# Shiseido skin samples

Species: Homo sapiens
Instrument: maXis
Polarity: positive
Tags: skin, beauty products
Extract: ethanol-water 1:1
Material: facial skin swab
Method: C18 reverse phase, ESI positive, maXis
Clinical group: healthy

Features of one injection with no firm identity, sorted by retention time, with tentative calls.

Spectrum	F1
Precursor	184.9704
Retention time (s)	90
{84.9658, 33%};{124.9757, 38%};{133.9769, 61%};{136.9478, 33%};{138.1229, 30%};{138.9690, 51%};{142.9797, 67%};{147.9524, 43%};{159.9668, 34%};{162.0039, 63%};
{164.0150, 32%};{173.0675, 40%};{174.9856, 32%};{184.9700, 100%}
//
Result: Likely inorganic or metal-containing ion. This scan alone may not settle the call.

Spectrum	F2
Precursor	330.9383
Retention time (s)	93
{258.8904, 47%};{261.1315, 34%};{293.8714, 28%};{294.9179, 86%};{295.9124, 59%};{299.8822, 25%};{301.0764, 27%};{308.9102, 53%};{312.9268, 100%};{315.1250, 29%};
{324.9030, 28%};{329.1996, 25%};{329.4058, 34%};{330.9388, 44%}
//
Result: Neutral losses: H2O to 312.9268, 2 H2O to 294.9179.

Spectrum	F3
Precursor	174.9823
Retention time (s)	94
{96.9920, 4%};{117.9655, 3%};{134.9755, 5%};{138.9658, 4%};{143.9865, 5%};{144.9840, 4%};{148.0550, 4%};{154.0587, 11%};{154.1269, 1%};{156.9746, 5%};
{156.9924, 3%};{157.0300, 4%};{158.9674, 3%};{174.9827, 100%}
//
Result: Likely inorganic or metal-containing ion. This scan alone may not settle the call.

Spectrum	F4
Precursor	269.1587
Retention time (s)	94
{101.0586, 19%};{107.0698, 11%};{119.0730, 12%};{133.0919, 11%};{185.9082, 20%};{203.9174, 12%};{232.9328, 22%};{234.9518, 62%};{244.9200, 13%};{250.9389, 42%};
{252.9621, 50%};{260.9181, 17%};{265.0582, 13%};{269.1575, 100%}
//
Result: Tentative composition C11H25O7+. This scan alone may not settle the call. Some main peaks are unassigned, so the spectrum may be mixed.

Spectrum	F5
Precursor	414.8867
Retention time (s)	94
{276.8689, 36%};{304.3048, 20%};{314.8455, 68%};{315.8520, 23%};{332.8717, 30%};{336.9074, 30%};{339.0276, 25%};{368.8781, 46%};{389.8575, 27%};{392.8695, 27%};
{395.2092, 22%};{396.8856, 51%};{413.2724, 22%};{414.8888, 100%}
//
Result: Neutral losses: CH2O2 to 368.8781.

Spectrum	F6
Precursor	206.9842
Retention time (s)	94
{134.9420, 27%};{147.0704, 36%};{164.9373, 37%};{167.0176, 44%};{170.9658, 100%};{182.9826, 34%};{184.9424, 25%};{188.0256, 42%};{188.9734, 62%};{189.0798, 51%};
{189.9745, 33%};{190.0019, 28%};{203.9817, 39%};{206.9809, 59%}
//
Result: Tentative composition C2H9O7P2+. This scan alone may not settle the call. Some main peaks are unassigned, so the spectrum may be mixed.

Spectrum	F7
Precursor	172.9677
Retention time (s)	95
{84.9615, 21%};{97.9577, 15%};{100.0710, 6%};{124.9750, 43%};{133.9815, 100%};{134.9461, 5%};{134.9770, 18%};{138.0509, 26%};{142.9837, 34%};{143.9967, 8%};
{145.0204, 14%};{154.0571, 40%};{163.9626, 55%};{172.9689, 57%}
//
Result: Likely inorganic or metal-containing ion.

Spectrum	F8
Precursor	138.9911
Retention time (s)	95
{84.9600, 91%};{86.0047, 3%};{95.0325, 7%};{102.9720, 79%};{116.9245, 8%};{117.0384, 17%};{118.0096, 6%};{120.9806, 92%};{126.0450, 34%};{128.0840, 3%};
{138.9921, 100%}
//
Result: Reads as calcium adduct ion (CaCH7O5+).

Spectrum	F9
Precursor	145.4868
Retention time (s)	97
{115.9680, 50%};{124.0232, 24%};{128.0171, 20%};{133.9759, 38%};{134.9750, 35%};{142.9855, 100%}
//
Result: Likely inorganic or metal-containing ion.

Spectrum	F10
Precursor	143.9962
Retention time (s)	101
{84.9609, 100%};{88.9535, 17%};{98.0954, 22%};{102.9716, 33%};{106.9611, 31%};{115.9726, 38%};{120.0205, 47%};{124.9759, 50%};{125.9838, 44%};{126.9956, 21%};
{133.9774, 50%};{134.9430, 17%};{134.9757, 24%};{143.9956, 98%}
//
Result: Likely inorganic or metal-containing ion.

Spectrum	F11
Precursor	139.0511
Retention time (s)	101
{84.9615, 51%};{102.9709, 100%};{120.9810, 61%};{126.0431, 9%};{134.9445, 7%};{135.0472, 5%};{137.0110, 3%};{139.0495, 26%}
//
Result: Likely inorganic or metal-containing ion.

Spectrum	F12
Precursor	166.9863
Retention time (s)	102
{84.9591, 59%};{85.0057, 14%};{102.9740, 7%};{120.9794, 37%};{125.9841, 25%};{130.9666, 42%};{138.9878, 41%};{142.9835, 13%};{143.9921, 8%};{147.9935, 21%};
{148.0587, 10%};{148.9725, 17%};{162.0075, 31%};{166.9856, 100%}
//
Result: Likely inorganic or metal-containing ion. This scan alone may not settle the call.

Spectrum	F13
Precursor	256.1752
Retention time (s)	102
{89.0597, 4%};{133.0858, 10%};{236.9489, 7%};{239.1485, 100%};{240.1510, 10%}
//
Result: Likely pentaethylene glycol, OCCOCCOCCOCCOCCO (C10H22O6, [M+NH4]+). This scan alone may not settle the call.
Fragment ions: 239.1485: C10H23O6+ | 133.0858: C6H13O3+ (*CCOCCOCCO) | 89.0597: C4H9O2+ (*CCOCCO)
Ranked candidates for C10H22O6 [M+NH4]+: pentaethylene glycol, OCCOCCOCCOCCOCCO: 0.82 | not listed: 0.18

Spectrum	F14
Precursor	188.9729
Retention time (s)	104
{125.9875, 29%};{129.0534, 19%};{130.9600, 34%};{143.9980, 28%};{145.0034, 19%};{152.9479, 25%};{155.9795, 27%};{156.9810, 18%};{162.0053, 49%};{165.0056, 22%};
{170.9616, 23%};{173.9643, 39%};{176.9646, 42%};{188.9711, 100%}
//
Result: Likely inorganic or metal-containing ion. This scan alone may not settle the call.

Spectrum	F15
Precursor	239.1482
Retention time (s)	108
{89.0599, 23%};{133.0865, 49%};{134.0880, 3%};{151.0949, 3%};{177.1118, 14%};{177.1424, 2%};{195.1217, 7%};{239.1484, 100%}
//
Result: Likely pentaethylene glycol, OCCOCCOCCOCCOCCO (C10H22O6, [M+H]+). Class: Organooxygen compounds.
Fragment ions: 239.1484: C10H23O6+ (precursor) | 195.1217: C8H19O5+ | 177.1118: C8H17O4+ (*CCOCCOCCOCCO) | 151.0949: C6H15O4+ (*OCCOCCOCCO) | 133.0865: C6H13O3+ (*CCOCCOCCO) | 89.0599: C4H9O2+ (*CCOCCO)
Ranked candidates for C10H22O6 [M+H]+: pentaethylene glycol, OCCOCCOCCOCCOCCO: 0.86 | not listed: 0.14

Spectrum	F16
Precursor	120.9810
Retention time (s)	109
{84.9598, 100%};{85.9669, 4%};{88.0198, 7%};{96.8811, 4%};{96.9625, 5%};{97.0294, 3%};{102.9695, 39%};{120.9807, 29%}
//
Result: Neutral losses: H2O to 102.9695, 2 H2O to 84.9598.

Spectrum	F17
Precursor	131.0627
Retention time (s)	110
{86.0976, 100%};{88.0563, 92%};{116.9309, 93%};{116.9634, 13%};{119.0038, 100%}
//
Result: Neutral losses: HNCO to 88.0563.

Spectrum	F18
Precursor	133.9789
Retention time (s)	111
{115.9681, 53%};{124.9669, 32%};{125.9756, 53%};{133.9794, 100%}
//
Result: Likely inorganic or metal-containing ion. This scan alone may not settle the call.

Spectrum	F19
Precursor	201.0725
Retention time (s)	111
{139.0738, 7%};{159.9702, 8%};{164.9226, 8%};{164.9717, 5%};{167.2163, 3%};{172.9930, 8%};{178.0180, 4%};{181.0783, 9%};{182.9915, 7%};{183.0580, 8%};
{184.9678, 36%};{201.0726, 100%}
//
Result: Likely inorganic or metal-containing ion. This scan alone may not settle the call.

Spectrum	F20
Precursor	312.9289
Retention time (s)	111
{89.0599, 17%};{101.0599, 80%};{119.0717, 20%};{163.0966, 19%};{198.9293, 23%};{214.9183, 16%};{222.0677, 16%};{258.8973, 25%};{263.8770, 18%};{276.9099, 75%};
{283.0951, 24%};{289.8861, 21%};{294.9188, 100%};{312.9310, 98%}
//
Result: Likely inorganic or metal-containing ion. This scan alone may not settle the call.

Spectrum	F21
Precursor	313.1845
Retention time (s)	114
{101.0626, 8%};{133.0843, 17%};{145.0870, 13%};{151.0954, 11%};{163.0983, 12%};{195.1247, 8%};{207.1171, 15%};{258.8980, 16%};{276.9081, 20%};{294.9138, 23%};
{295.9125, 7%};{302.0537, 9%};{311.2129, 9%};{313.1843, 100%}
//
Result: Ion formula C13H29O8+; adduct and structure open. This scan alone may not settle the call.

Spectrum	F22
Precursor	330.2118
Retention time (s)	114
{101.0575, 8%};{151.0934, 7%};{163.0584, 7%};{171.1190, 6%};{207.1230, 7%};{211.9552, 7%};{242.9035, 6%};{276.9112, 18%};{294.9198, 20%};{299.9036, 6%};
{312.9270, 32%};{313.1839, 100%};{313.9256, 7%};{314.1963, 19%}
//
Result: Tentative composition C13H32NO8+. This ion alone may not settle the call.
Fragment ions: 313.1839: C13H29O8+ | 163.0584: C6H11O5+

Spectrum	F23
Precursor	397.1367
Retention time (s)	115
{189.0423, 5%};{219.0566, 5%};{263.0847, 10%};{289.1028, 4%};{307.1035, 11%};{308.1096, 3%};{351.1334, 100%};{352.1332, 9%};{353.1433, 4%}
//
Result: Neutral losses: CH2O2 to 351.1334. Formula candidates: C16H21N4O8+, score 0.14; C19H22N2NaO6+, score 0.09.

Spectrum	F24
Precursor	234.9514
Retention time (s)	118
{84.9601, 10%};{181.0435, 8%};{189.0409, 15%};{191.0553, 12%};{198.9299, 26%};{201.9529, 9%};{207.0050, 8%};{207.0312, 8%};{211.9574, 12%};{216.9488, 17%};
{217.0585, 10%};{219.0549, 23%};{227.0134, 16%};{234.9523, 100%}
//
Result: Likely inorganic or metal-containing ion. This scan alone may not settle the call.

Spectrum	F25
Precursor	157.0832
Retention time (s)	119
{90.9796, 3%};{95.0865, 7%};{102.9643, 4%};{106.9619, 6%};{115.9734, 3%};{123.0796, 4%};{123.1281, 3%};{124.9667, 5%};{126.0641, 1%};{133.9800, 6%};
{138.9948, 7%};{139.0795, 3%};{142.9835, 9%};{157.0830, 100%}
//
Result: Tentative composition C6H14NaO3+. This scan alone may not settle the call.

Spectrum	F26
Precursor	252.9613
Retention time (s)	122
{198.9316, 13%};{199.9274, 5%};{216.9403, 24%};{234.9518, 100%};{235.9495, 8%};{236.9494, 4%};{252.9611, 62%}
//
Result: Likely inorganic or metal-containing ion.

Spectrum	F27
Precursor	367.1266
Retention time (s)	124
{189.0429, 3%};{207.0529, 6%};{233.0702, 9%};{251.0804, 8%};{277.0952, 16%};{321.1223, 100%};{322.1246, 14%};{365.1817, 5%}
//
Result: Neutral losses: CH2O2 to 321.1223. Formula candidates: C18H18F3N2O3+, score 0.56. If right, neutral C18H17F3N2O3, [M+H]+. Under C18H18F3N2O3+: fragment formulas: 321.1223 C17H16F3N2O+, 277.0952 C15H12F3N2+.

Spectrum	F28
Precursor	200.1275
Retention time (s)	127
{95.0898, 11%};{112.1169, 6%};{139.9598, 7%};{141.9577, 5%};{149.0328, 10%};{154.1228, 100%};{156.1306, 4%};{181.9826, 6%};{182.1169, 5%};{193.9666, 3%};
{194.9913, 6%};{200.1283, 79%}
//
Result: Ion C10H18NO3+, likely [M+H]+ of C10H17NO3; structure open. Class: Carboxylic acids and derivatives. This scan alone may not settle the call.
Fragment ions: 200.1283: C10H18NO3+ (precursor) | 182.1169: C10H16NO2+ | 154.1228: C9H16NO+
Ranked candidates for C10H17NO3 [M+H]+: 4-(acetamidomethyl)cyclohexane-1-carboxylic acid, CC(=O)NCC1CCC(C(=O)O)CC1: 0.25 | 1-acetamido-4-methylcyclohexane-1-carboxylic acid, CC(=O)NC1(C(=O)O)CCC(C)CC1: 0.06 | 2-acetamido-2-cyclohexylacetic acid, CC(=O)NC(C(=O)O)C1CCCCC1: 0.05 | not listed: 0.64

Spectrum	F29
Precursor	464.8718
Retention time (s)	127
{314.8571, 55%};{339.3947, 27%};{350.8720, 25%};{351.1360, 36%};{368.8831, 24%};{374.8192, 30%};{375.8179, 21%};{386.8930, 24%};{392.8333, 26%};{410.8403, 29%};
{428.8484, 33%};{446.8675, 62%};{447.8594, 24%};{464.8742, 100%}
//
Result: Neutral losses: 2 H2O to 428.8484, 3 H2O to 410.8403.
